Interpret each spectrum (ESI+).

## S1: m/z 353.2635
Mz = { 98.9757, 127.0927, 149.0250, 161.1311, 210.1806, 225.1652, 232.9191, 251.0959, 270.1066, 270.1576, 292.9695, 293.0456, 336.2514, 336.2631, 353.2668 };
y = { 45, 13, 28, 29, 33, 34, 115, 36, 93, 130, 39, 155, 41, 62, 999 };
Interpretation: Ion formula probably C19H38NaO4+. Another ion of the same compound would help confirm this. RT 2.6 min.

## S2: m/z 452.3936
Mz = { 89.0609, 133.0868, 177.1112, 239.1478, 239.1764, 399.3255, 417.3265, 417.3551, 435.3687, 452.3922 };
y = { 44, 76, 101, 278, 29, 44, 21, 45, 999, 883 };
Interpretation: [M+NH4]+ of C24H50O6; a weak lead is CCCCCCCCCCCCCCOCCOCCOCCOCCOCCO or something close to it. RT 2.6 min.
Ranked candidates for C24H50O6 [M+NH4]+: CCCCCCCCCCCCCCOCCOCCOCCOCCOCCO: 0.65; other: 0.35
Peaks: 452.3922 C24H54NO6+ precursor; 435.3687 C24H51O6+ (NH3 lost); 417.3551 C24H49O5+ (H2O + NH3 lost); 239.1478 C10H23O6+

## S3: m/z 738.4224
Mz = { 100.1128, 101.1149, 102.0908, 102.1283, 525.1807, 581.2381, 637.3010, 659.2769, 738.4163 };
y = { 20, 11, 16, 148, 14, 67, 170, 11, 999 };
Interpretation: Fragments with one fitting formula: 102.1283 C6H16N+, 100.1128 C6H14N+. Candidate ion formulas, none certain: C35H64NO15+ 0.15. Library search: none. RT 2.7 min.

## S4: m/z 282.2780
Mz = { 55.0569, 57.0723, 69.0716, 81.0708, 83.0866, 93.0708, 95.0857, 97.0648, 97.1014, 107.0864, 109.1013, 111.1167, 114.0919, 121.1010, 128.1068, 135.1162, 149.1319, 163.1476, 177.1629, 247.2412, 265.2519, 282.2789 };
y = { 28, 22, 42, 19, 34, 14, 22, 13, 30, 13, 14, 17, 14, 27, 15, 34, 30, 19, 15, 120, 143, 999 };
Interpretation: Tentatively the lipid FA 18:1 amide (C18H35NO, [M+H]+). RT 2.7 min.
Peaks: 282.2789 C18H36NO+ precursor; 265.2519 C18H33O+ (NH3 lost); 247.2412 C18H31+ (H2O + NH3 lost); 149.1319 C11H17+; 135.1162 C10H15+; 128.1068 C7H14NO+; 121.1010 C9H13+; 114.0919 C6H12NO+; 111.1167 C8H15+; 109.1013 C8H13+; 107.0864 C8H11+; 97.1014 C7H13+; 97.0648 C6H9O+; 95.0857 C7H11+; 93.0708 C7H9+; 81.0708 C6H9+

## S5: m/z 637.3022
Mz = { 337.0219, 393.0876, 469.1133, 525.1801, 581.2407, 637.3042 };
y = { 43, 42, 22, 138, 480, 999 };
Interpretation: Ion formula probably C33H51O8P2+. Another ion of the same compound would help confirm this. RT 2.8 min.
Peaks: 637.3042 C33H51O8P2+ precursor; 581.2407 C29H43O8P2+ (C4H8 lost); 525.1801 C25H35O8P2+; 469.1133 C21H27O8P2+; 393.0876 C15H23O8P2+; 337.0219 C11H15O8P2+

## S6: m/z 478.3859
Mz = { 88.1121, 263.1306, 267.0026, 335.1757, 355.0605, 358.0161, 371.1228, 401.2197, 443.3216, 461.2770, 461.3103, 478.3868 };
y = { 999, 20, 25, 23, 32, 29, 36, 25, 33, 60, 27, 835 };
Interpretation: Ion formula probably C29H52NO4+. A better scan would help confirm this. RT 2.8 min.
Peaks: 478.3868 C29H52NO4+ precursor; 88.1121 C5H14N+

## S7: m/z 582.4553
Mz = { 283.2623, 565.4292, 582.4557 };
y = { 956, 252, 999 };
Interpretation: Likely CCCCCCCCCCCCCCCC(=O)OCCOCCOCCOCCOCCOCCOCCO or a close isomer (C30H60O9, [M+NH4]+). Likely class: Fatty Acyls. RT 2.8 min.
Ranked candidates for C30H60O9 [M+NH4]+: CCCCCCCCCCCCCCCC(=O)OCCOCCOCCOCCOCCOCCOCCO: 0.73; other: 0.27
Peaks: 582.4557 C30H64NO9+ precursor; 565.4292 C30H61O9+ (NH3 lost); 283.2623 C18H35O2+

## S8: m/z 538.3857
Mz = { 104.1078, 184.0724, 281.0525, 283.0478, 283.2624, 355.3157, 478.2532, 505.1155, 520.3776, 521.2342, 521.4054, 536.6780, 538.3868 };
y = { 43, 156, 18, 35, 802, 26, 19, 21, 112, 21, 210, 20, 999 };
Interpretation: Tentatively the lipid LPC 19:0 (C27H56NO7P, [M+H]+). RT 2.9 min.
Peaks: 538.3868 C27H57NO7P+ precursor; 520.3776 C27H55NO6P+ (H2O lost); 283.2624 C18H35O2+; 184.0724 C5H15NO4P+; 104.1078 C5H14NO+

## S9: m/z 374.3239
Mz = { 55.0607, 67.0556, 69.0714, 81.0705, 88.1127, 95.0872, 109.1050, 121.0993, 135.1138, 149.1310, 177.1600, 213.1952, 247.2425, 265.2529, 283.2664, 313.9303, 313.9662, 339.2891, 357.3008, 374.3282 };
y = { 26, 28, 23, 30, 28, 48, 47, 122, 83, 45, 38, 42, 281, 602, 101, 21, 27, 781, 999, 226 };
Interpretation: Probably MG 18:1, C21H40O4, as [M+NH4]+. RT 2.9 min.
Peaks: 374.3282 C21H44NO4+ precursor; 357.3008 C21H41O4+ (NH3 lost); 339.2891 C21H39O3+ (H2O + NH3 lost); 265.2529 C18H33O+; 247.2425 C18H31+; 149.1310 C11H17+

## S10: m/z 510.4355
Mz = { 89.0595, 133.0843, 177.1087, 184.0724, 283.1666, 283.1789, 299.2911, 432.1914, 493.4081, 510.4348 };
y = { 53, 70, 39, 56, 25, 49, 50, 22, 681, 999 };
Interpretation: Neutral losses: NH3 to 493.4081. Fragments with one fitting formula: 89.0595 C4H9O2+. Formula: undetermined. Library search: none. RT 3.0 min.

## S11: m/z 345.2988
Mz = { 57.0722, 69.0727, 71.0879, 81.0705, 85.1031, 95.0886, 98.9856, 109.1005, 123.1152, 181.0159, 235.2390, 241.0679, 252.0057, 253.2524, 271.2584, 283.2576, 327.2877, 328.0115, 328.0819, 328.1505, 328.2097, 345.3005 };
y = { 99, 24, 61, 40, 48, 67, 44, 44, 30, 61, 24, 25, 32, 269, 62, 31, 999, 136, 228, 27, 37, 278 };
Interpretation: Tentatively the lipid MG 17:0 (C20H40O4, [M+H]+). A better scan would help confirm this. RT 3.1 min.
Peaks: 345.3005 C20H41O4+ precursor; 327.2877 C20H39O3+ (H2O lost); 253.2524 C17H33O+ (C3H8O3 lost); 109.1005 C8H13+

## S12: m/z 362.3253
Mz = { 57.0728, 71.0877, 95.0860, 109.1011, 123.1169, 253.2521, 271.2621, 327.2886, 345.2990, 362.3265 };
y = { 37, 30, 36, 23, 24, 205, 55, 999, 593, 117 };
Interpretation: Probably MG 17:0, C20H40O4, as [M+NH4]+. RT 3.1 min.
Peaks: 362.3265 C20H44NO4+ precursor; 345.2990 C20H41O4+ (NH3 lost); 327.2886 C20H39O3+ (H2O + NH3 lost); 271.2621 C17H35O2+ (C3H9NO2 lost); 253.2521 C17H33O+

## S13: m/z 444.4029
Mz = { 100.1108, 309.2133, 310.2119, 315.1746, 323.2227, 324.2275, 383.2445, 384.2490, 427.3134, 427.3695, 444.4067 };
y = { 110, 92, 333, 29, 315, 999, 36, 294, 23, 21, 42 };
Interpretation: Ion formula probably C26H54NO4+. This spectrum alone may not be enough to confirm it. Some main peaks are unassigned, so the spectrum may be mixed. RT 3.2 min.

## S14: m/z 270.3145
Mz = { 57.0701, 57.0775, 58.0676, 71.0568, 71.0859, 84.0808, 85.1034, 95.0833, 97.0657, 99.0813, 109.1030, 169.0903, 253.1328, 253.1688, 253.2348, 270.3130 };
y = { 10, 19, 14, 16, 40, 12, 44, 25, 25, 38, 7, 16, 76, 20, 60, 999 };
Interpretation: Ion formula probably C18H40N+. RT 3.2 min.

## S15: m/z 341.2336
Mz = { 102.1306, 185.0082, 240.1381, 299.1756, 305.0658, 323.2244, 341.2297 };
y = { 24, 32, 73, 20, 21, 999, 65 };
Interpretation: Neutral losses: H2O to 323.2244. Candidate ion formulas, none certain: C20H29N4O+ 0.87. If right, neutral C20H28N4O, [M+H]+. Assuming C20H29N4O+: fragment formulas: 323.2244 C20H27N4+, 240.1381 C16H18NO+. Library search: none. RT 3.2 min.

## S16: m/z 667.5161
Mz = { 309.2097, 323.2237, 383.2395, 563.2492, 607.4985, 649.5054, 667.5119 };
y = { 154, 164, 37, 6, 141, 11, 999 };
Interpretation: Candidate ion formulas, none certain: C36H73N2NaO5P+ 0.09. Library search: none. RT 3.2 min.

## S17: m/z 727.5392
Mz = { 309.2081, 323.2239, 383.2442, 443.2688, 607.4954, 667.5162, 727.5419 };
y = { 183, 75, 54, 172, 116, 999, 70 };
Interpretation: Neutral losses: C2H4O2 to 667.5162. Candidate ion formulas, none certain: C40H76N2O7P+ 0.09. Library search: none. RT 3.2 min.

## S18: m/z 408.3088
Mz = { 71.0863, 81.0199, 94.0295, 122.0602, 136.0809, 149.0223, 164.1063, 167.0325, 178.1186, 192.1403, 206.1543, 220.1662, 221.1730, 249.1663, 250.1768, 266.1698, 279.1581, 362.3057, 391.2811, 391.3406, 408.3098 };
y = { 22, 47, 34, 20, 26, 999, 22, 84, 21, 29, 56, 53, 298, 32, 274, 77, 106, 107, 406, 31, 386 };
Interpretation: Likely formula C24H38O4 ([M+NH4]+, ion C24H42NO4+). Likely class: Benzene and substituted derivatives. RT 3.3 min.
Ranked candidates for C24H38O4 [M+NH4]+: Bis(2-ethylhexyl) terephthalate, CCCCC(CC)COC(=O)c1ccc(C(=O)OCC(CC)CCCC)cc1: 0.30; bis(2-ethylhexyl) benzene-1,3-dicarboxylate, CCCCC(CC)COC(=O)c1cccc(C(=O)OCC(CC)CCCC)c1: 0.09; dioctyl benzene-1,4-dicarboxylate, CCCCCCCCOC(=O)c1ccc(C(=O)OCCCCCCCC)cc1: 0.06; bis(6-methylheptyl) benzene-1,3-dicarboxylate, CC(C)CCCCCOC(=O)c1cccc(C(=O)OCCCCCC(C)C)c1: 0.04; dioctyl benzene-1,3-dicarboxylate, CCCCCCCCOC(=O)c1cccc(C(=O)OCCCCCCCC)c1: 0.04; other: 0.47
Peaks: 408.3098 C24H42NO4+ precursor; 391.2811 C24H39O4+ (NH3 lost); 362.3057 C23H40NO2+ (CH2O2 lost); 279.1581 C16H23O4+; 221.1730 C11H25O4+; 206.1543 C13H20NO+; 167.0325 C8H7O4+; 149.0223 C8H5O3+

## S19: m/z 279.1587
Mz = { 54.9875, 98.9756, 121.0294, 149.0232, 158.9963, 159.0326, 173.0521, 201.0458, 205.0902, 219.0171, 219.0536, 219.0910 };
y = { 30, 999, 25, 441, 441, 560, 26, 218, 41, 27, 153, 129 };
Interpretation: Reads as calcium adduct ion (CaC10H27N2O4+). RT 3.5 min.

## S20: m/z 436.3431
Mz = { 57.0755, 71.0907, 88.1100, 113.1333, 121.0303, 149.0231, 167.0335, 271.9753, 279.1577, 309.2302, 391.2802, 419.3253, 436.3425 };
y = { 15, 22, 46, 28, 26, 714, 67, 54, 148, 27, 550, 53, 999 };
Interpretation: Ion formula probably C26H46NO4+. A better scan would help confirm this. RT 3.5 min.
Ranked candidates for C26H42O4 [M+NH4]+: 2-octadecoxycarbonylbenzoic acid, CCCCCCCCCCCCCCCCCCOC(=O)c1ccccc1C(=O)O: 0.11; Dinonyl phthalate, CCCCCCCCCOC(=O)c1ccccc1C(=O)OCCCCCCCCC: 0.10; Octyl decyl phthalate, CCCCCCCCCCOC(=O)c1ccccc1C(=O)OCCCCCCCC: 0.05; 1-O-heptyl 2-O-undecyl benzene-1,2-dicarboxylate, CCCCCCCCCCCOC(=O)c1ccccc1C(=O)OCCCCCCC: 0.03; other: 0.71
Peaks: 436.3425 C26H46NO4+ precursor; 279.1577 C16H23O4+; 167.0335 C8H7O4+; 149.0231 C8H5O3+

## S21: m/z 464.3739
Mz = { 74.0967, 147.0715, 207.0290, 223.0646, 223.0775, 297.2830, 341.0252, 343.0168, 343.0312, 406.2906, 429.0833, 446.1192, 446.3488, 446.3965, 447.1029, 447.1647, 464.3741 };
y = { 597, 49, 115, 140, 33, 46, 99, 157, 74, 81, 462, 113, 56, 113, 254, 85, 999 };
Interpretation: Ion formula probably C28H50NO4+. A better scan would help confirm this. RT 3.5 min.

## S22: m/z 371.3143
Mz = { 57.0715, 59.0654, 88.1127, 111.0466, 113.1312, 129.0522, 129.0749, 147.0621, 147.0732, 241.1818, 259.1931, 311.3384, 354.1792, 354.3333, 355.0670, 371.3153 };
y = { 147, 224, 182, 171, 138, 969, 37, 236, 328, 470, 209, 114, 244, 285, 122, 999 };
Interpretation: The ion is C22H43O4+. A better scan would help confirm this. Some main peaks are unassigned, so the spectrum may be mixed. RT 3.6 min.

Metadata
Species: Homo sapiens
Study design: Obese subfertile women underwent a very low energy diet with liquid meal replacement or standard dietary counseling and education. Plasma was profiled before and after the intervention to assess metabolic effects of weight reduction.
Material: plasma
Data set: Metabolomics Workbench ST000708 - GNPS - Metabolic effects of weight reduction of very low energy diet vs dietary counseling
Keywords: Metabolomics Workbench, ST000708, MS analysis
